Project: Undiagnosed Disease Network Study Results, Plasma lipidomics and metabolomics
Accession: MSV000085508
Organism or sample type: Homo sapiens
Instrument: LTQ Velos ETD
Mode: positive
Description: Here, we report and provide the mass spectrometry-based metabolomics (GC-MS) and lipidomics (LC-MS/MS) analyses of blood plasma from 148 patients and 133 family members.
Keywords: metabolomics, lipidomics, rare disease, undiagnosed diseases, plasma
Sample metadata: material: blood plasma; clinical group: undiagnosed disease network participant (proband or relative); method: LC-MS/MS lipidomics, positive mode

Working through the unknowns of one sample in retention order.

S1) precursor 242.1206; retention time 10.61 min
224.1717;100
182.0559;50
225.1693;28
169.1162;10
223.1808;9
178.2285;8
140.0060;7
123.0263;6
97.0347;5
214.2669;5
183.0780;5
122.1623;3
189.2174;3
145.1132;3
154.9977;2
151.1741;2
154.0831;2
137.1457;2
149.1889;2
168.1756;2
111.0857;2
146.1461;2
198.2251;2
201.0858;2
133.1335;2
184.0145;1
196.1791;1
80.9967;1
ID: Best ion formula, uncertain: C12H20NO2S+. A better scan would help confirm this. Some main peaks are unassigned, so the spectrum may be mixed.

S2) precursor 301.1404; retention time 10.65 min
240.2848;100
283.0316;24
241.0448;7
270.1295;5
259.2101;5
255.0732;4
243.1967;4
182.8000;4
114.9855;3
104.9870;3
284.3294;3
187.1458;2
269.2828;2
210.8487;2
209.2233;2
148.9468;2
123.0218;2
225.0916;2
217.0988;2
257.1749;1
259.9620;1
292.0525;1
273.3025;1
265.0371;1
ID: Best ion formula, uncertain: C16H22NaO4+. A better scan would help confirm this. Some main peaks are unassigned, so the spectrum may be mixed.

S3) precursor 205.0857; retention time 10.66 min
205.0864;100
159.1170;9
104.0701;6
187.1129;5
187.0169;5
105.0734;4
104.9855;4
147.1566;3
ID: Best ion formula, uncertain: C12H13O3+. A better scan would help confirm this.

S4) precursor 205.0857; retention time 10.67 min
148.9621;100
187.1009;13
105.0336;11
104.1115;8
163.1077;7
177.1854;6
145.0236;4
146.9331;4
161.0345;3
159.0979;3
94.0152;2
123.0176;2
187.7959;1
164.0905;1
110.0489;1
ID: Best ion formula, uncertain: C12H13O3+. A better scan would help confirm this. Some main peaks are unassigned, so the spectrum may be mixed.

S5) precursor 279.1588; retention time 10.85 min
149.0234;100 <C8H5O3+>
229.9238;7
95.0859;2
239.9211;2
123.1163;2
196.7881;2
269.7518;1
139.8678;1
112.1050;1
223.1716;1
106.9346;1
ID: C16H23O4+; most likely C16H22O4 as [M+H]+. No structure assigned. Likely class: Benzene and substituted derivatives.
Possible structures for C16H22O4 [M+H]+ (probability): 30% Dibutyl phthalate, CCCCOC(=O)c1ccccc1C(=O)OCCCC; 8% Diisobutyl phthalate, CC(C)COC(=O)c1ccccc1C(=O)OCC(C)C; 5% MEHP, CCCCC(CC)COC(=O)c1ccccc1C(=O)O; 5% Octyl hydrogen phthalate, CCCCCCCCOC(=O)c1ccccc1C(=O)O; 52% not listed

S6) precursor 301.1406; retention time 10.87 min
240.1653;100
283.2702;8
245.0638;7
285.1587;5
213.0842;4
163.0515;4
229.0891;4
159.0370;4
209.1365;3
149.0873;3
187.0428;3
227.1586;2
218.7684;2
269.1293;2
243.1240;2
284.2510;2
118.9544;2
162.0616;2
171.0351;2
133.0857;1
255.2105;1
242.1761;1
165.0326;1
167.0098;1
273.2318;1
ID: Best ion formula, uncertain: C16H22NaO4+. A better scan would help confirm this. Some main peaks are unassigned, so the spectrum may be mixed.

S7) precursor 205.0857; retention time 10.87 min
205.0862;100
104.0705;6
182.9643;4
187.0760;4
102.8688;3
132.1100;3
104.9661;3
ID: Best ion formula, uncertain: C12H13O3+.

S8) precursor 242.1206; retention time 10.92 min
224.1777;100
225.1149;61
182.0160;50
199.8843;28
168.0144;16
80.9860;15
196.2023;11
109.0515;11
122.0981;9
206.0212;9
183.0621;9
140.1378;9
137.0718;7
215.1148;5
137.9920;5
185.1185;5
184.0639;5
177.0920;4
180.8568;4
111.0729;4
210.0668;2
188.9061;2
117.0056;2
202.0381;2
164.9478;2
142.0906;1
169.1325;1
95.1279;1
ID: Best ion formula, uncertain: C12H20NO2S+. A better scan would help confirm this. Some main peaks are unassigned, so the spectrum may be mixed.

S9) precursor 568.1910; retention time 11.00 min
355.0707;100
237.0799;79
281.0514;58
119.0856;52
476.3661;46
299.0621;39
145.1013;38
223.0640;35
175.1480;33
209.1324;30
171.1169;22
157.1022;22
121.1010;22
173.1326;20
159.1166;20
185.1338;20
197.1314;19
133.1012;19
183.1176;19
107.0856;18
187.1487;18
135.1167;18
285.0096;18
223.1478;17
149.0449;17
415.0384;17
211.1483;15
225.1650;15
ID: Fragments with one fitting formula: 173.1326 C13H17+, 171.1169 C13H15+, 159.1166 C12H15+, 145.1013 C11H13+, 135.1167 C10H15+, 133.1012 C10H13+, 121.1010 C9H13+, 119.0856 C9H11+, 107.0856 C8H11+.

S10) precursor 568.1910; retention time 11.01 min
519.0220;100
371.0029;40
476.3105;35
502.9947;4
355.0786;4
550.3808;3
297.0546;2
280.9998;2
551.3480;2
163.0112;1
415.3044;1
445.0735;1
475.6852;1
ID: Likely siloxane background ion. A better scan would help confirm this.

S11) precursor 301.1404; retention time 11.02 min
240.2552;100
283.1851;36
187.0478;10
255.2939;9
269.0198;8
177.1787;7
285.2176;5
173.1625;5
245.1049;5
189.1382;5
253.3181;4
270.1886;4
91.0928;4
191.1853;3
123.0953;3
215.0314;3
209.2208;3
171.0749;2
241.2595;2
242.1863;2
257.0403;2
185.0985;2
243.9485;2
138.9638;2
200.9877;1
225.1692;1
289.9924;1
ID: Best ion formula, uncertain: C16H22NaO4+. A better scan would help confirm this. Some main peaks are unassigned, so the spectrum may be mixed.

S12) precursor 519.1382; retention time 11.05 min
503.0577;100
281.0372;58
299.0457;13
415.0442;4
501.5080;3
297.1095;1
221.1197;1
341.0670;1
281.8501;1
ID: Likely siloxane background ion. A better scan would help confirm this.

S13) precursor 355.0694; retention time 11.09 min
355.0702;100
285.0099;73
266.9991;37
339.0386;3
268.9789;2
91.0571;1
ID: Likely siloxane background ion.

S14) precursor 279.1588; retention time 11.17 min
149.0234;100 <C8H5O3+>
229.9239;4
95.0853;4
137.1326;3
239.9223;2
209.1526;2
123.1171;1
201.0457;1
126.1350;1
275.9565;1
126.1628;1
ID: C16H23O4+; most likely C16H22O4 as [M+H]+. No structure assigned.
Possible structures for C16H22O4 [M+H]+ (probability): 30% Dibutyl phthalate, CCCCOC(=O)c1ccccc1C(=O)OCCCC; 8% Diisobutyl phthalate, CC(C)COC(=O)c1ccccc1C(=O)OCC(C)C; 5% MEHP, CCCCC(CC)COC(=O)c1ccccc1C(=O)O; 5% Octyl hydrogen phthalate, CCCCCCCCOC(=O)c1ccccc1C(=O)O; 52% not listed

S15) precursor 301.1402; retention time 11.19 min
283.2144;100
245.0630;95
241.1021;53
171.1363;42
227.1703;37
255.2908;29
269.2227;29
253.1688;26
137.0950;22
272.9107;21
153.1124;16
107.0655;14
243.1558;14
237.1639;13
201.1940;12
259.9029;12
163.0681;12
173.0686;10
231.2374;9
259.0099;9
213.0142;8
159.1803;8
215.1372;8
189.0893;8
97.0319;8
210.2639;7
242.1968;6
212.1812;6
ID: Ion formula C16H22NaO4+; adduct and structure open. Another ion of the same compound would help confirm this. Some main peaks are unassigned, so the spectrum may be mixed.

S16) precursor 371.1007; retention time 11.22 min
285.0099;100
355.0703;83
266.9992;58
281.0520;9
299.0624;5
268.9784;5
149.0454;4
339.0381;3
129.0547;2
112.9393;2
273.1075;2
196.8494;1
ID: Likely siloxane background ion. A better scan would help confirm this.

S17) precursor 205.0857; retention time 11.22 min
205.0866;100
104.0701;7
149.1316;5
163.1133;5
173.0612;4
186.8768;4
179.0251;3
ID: Best ion formula, uncertain: C12H13O3+. A better scan would help confirm this.

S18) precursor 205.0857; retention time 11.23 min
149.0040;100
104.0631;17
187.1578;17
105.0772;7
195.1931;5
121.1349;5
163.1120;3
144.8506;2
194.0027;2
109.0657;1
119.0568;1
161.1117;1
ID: Best ion formula, uncertain: C12H13O3+. A better scan would help confirm this. Some main peaks are unassigned, so the spectrum may be mixed.

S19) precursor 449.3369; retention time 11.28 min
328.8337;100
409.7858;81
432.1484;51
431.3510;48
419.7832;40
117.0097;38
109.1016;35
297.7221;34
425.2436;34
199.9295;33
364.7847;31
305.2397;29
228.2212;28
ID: Best ion formula, uncertain: C26H45N2O4+. A better scan would help confirm this.
